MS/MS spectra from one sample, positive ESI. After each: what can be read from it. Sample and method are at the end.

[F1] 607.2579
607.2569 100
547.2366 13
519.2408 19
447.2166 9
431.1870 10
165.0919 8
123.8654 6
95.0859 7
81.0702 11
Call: Ion formula probably C35H35N4O6+. Retention time: 8.1 min.
Assigned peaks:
81.0702 C6H9+
95.0859 C7H11+
165.0919 C10H13O2+
519.2408 C32H31N4O3+
547.2366 C33H31N4O4+
607.2569 C35H35N4O6+ precursor

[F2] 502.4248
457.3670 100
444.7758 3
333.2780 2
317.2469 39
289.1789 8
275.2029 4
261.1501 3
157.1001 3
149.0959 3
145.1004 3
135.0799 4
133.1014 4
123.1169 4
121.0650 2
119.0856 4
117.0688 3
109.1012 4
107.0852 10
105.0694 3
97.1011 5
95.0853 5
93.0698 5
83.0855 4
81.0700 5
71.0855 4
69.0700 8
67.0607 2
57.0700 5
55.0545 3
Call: Composition C32H56NO3+; not identified further. Retention time: 8.8 min.

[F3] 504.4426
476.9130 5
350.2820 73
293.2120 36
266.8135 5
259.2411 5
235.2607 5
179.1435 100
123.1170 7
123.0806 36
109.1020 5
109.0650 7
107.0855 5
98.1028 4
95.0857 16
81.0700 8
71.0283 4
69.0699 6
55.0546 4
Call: Formula candidates: C32H58NO3+, score 0.89. Under C32H58NO3+: assigned ions: 293.2120 C18H29O3+, 179.1435 C12H19O+, 123.1170 C9H15+, 123.0806 C8H11O+, 109.1020 C8H13+, 109.0650 C7H9O+, 107.0855 C8H11+, 95.0857 C7H11+, 81.0700 C6H9+, 69.0699 C5H9+, 55.0546 C4H7+. Retention time: 9.1 min.

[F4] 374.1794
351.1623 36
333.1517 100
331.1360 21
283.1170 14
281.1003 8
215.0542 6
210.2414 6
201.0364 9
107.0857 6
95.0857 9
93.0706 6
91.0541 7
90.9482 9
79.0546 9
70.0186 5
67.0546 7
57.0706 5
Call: Likely iron adduct ion: FeC17H35N2OCl+. Retention time: 7.5 min.

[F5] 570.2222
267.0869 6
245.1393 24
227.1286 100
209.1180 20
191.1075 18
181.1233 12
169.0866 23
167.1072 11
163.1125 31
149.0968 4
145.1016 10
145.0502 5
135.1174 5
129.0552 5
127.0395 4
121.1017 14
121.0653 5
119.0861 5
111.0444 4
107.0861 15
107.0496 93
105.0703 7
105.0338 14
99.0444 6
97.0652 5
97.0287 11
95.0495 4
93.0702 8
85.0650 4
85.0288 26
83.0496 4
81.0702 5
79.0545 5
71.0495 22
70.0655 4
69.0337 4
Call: Formula candidates: C26H36NO13+, score 0.51. The first would be C26H32O13 as [M+NH4]+. Under C26H36NO13+: fragment formulas: 267.0869 C13H15O6+, 245.1393 C12H21O5+, 227.1286 C12H19O4+, 209.1180 C12H17O3+, 191.1075 C12H15O2+, 181.1233 C11H17O2+, 169.0866 C9H13O3+, 167.1072 C10H15O2+, 163.1125 C11H15O+, 149.0968 C10H13O+, 145.1016 C11H13+, 145.0502 C6H9O4+, 135.1174 C10H15+, 129.0552 C6H9O3+, 127.0395 C6H7O3+, 121.1017 C9H13+, 121.0653 C8H9O+, 119.0861 C9H11+, 111.0444 C6H7O2+, 107.0861 C8H11+, 107.0496 C7H7O+, 105.0703 C8H9+, 105.0338 C7H5O+, 99.0444 C5H7O2+, 97.0652 C6H9O+, 97.0287 C5H5O2+, 95.0495 C6H7O+, 93.0702 C7H9+, 85.0650 C5H9O+, 85.0288 C4H5O2+, 83.0496 C5H7O+, 81.0702 C6H9+, 79.0545 C6H7+, 71.0495 C4H7O+, 69.0337 C4H5O+. Retention time: 4.2 min.

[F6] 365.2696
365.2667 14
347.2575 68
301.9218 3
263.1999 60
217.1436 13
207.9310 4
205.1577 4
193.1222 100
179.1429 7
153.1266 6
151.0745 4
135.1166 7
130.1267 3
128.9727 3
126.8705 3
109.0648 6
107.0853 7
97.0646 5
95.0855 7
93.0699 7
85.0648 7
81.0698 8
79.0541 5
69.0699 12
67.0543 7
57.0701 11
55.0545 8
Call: C22H37O4+; most likely C22H36O4 as [M+H]+. No structure assigned. Retention time: 8.5 min.
Assigned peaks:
55.0545 C4H7+
57.0701 C4H9+
67.0543 C5H7+
69.0699 C5H9+
79.0541 C6H7+
81.0698 C6H9+
85.0648 C5H9O+
93.0699 C7H9+
95.0855 C7H11+
97.0646 C6H9O+
107.0853 C8H11+
109.0648 C7H9O+
135.1166 C10H15+
179.1429 C12H19O+
193.1222 C12H17O2+
217.1436 C11H21O4+
365.2667 C22H37O4+ precursor

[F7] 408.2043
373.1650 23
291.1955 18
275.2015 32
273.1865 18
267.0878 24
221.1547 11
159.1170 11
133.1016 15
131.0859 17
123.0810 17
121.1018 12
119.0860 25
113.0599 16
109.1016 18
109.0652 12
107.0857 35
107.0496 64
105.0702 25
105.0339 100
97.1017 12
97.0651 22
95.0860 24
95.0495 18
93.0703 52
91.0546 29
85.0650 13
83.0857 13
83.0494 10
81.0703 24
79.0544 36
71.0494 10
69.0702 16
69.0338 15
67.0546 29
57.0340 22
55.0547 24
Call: Ion formula probably C21H30NO7+. Retention time: 5.1 min.
Assigned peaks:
55.0547 C4H7+
57.0340 C3H5O+
67.0546 C5H7+
69.0338 C4H5O+
69.0702 C5H9+
71.0494 C4H7O+
79.0544 C6H7+
81.0703 C6H9+
83.0494 C5H7O+
83.0857 C6H11+
85.0650 C5H9O+
91.0546 C7H7+
93.0703 C7H9+
95.0495 C6H7O+
95.0860 C7H11+
97.0651 C6H9O+
97.1017 C7H13+
105.0339 C7H5O+
105.0702 C8H9+
107.0496 C7H7O+
107.0857 C8H11+
109.0652 C7H9O+
109.1016 C8H13+
113.0599 C6H9O2+
119.0860 C9H11+
121.1018 C9H13+
123.0810 C8H11O+
131.0859 C10H11+
133.1016 C10H13+
159.1170 C12H15+
221.1547 C14H21O2+
267.0878 C13H15O6+
273.1865 C18H25O2+
275.2015 C18H27O2+
291.1955 C18H27O3+
373.1650 C21H25O6+

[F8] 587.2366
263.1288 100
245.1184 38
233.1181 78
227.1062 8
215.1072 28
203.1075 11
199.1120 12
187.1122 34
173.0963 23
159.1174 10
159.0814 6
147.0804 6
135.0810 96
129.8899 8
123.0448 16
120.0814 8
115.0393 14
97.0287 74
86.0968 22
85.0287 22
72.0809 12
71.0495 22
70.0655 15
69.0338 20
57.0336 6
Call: Mass differences fit C12H20O10 to 263.1288. By mass alone: 159.1174 C12H15+, 135.0810 C9H11O+, 123.0448 C7H7O2+, 120.0814 C8H10N+, 115.0393 C5H7O3+, 97.0287 C5H5O2+, 86.0968 C5H12N+, 85.0287 C4H5O2+, 72.0809 C4H10N+, 71.0495 C4H7O+, 70.0655 C4H8N+, 69.0338 C4H5O+, 57.0336 C3H5O+. Retention time: 4.3 min.

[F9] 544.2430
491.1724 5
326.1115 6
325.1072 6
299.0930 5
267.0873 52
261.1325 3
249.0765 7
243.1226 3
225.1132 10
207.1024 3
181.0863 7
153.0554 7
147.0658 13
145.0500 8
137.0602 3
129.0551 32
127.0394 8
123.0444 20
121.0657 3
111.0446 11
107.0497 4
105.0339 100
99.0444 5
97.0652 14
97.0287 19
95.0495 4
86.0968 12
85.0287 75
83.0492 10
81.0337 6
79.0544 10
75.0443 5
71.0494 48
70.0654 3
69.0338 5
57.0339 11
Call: C25H38NO12+; most likely C25H34O12 as [M+NH4]+. No structure assigned. Retention time: 4.6 min.
Assigned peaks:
57.0339 C3H5O+
69.0338 C4H5O+
71.0494 C4H7O+
75.0443 C3H7O2+
79.0544 C6H7+
81.0337 C5H5O+
83.0492 C5H7O+
85.0287 C4H5O2+
97.0287 C5H5O2+
97.0652 C6H9O+
99.0444 C5H7O2+
105.0339 C7H5O+
107.0497 C7H7O+
111.0446 C6H7O2+
123.0444 C7H7O2+
127.0394 C6H7O3+
129.0551 C6H9O3+
145.0500 C6H9O4+
147.0658 C6H11O4+
153.0554 C8H9O3+
181.0863 C10H13O3+
225.1132 C12H17O4+
249.0765 C13H13O5+
267.0873 C13H15O6+
299.0930 C17H15O5+

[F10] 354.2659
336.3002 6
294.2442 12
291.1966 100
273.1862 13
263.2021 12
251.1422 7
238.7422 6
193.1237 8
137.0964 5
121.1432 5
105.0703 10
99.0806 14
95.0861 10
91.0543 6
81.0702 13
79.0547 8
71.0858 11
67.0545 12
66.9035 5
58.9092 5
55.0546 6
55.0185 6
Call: C20H36NO4+; most likely C20H32O4 as [M+NH4]+. No structure assigned. Retention time: 6.7 min.
Assigned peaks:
55.0185 C3H3O+
55.0546 C4H7+
67.0545 C5H7+
71.0858 C5H11+
79.0547 C6H7+
81.0702 C6H9+
91.0543 C7H7+
95.0861 C7H11+
99.0806 C6H11O+
105.0703 C8H9+
137.0964 C9H13O+
193.1237 C12H17O2+
263.2021 C17H27O2+
273.1862 C18H25O2+
291.1966 C18H27O3+
294.2442 C18H32NO2+

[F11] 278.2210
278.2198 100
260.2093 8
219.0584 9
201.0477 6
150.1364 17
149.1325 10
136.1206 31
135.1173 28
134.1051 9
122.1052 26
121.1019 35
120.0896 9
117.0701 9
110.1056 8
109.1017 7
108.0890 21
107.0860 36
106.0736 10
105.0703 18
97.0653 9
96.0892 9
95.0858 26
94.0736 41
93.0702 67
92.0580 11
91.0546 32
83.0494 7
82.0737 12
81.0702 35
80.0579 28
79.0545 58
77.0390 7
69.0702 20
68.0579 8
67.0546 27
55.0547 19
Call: Tentatively the lipid FA 18:3;O (C18H30O3, [M+H-H2O]+). The selected precursor is its M+1 isotope peak. Retention time: 7.5 min.

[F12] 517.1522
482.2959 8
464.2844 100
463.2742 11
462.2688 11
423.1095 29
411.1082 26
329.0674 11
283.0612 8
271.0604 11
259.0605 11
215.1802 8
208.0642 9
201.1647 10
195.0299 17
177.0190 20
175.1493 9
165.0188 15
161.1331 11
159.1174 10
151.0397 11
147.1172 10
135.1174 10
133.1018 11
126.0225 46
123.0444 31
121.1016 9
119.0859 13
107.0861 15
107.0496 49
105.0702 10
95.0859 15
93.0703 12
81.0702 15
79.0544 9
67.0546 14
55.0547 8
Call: C29H25O9+; most likely C29H24O9 as [M+H]+. No structure assigned. Retention time: 6.0 min.
Possible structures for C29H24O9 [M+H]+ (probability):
O=C1c2c(O)c(Cc3ccc(O)cc3)c(O)c(Cc3ccc(O)cc3)c2OC(c2ccc(O)c(O)c2)C1O (0.47)
other (0.53)
Assigned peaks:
55.0547 C4H7+
67.0546 C5H7+
79.0544 C6H7+
81.0702 C6H9+
93.0703 C7H9+
95.0859 C7H11+
105.0702 C8H9+
107.0496 C7H7O+
107.0861 C8H11+
119.0859 C9H11+
121.1016 C9H13+
123.0444 C7H7O2+
133.1018 C10H13+
135.1174 C10H15+
147.1172 C11H15+
151.0397 C8H7O3+
159.1174 C12H15+
165.0188 C8H5O4+
177.0190 C9H5O4+
195.0299 C9H7O5+
259.0605 C14H11O5+
271.0604 C15H11O5+
283.0612 C16H11O5+
329.0674 C17H13O7+
411.1082 C22H19O8+
423.1095 C23H19O8+

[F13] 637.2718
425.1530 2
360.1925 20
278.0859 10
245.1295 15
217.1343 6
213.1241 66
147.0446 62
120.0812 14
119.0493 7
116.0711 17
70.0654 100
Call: By mass alone: 120.0812 C8H10N+, 116.0711 C5H10NO2+, 70.0654 C4H8N+. Retention time: 5.4 min.

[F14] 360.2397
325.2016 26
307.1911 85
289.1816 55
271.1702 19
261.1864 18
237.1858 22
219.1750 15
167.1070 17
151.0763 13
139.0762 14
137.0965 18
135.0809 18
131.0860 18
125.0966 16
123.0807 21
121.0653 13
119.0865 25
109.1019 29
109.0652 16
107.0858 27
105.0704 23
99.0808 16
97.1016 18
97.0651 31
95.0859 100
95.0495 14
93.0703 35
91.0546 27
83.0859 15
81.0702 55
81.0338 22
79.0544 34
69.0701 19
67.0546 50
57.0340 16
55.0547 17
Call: C18H34NO6+; most likely C18H30O6 as [M+NH4]+. No structure assigned. Retention time: 5.4 min.
Assigned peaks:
55.0547 C4H7+
57.0340 C3H5O+
67.0546 C5H7+
69.0701 C5H9+
79.0544 C6H7+
81.0338 C5H5O+
81.0702 C6H9+
83.0859 C6H11+
91.0546 C7H7+
93.0703 C7H9+
95.0495 C6H7O+
95.0859 C7H11+
97.0651 C6H9O+
97.1016 C7H13+
99.0808 C6H11O+
105.0704 C8H9+
107.0858 C8H11+
109.0652 C7H9O+
109.1019 C8H13+
119.0865 C9H11+
121.0653 C8H9O+
123.0807 C8H11O+
125.0966 C8H13O+
131.0860 C10H11+
135.0809 C9H11O+
137.0965 C9H13O+
139.0762 C8H11O2+
151.0763 C9H11O2+
167.1070 C10H15O2+
219.1750 C15H23O+
237.1858 C15H25O2+
261.1864 C17H25O2+
271.1702 C18H23O2+
289.1816 C18H25O3+
307.1911 C18H27O4+
325.2016 C18H29O5+

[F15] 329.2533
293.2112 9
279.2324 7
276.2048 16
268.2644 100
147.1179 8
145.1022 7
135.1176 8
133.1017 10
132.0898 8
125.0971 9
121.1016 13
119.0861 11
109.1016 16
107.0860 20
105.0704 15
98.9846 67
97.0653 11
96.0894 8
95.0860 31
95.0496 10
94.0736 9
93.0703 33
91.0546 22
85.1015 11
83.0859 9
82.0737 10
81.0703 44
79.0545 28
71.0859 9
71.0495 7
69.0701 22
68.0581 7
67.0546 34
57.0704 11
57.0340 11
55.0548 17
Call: Composition C18H34NO4+; not identified further. The selected precursor is its M+1 isotope peak. Retention time: 6.6 min.

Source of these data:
Organism or sample type: Mus musculus
Mass spectrometer: Q Exactive
Study: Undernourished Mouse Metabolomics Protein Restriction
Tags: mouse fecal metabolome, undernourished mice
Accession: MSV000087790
